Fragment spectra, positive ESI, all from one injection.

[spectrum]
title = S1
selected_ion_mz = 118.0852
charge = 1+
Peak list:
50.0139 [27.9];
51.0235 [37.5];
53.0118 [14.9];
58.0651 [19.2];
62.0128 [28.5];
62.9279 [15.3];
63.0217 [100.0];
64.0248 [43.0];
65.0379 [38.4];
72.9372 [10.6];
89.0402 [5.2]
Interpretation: Composition C5H12NO2+; not identified further. A better scan would help confirm this. It comes off at 90 s.

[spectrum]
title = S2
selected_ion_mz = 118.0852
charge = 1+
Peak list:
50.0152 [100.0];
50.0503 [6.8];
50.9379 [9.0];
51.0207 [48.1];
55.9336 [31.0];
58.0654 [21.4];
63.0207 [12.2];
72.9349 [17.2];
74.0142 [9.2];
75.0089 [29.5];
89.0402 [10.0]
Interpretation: Composition C5H12NO2+; not identified further. A better scan would help confirm this. Much of the strong signal is not assigned to this ion. It comes off at 81 s.

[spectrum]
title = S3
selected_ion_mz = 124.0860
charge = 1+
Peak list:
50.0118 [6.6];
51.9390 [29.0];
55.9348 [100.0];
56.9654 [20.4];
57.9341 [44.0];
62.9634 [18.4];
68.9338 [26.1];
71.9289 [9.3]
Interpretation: Likely inorganic or metal-containing ion. A better scan would help confirm this. Confidence 0.78. It comes off at 89 s.

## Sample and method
Sample origin: Antarctic bacteria
Acquired on: Agilent QTOF
Study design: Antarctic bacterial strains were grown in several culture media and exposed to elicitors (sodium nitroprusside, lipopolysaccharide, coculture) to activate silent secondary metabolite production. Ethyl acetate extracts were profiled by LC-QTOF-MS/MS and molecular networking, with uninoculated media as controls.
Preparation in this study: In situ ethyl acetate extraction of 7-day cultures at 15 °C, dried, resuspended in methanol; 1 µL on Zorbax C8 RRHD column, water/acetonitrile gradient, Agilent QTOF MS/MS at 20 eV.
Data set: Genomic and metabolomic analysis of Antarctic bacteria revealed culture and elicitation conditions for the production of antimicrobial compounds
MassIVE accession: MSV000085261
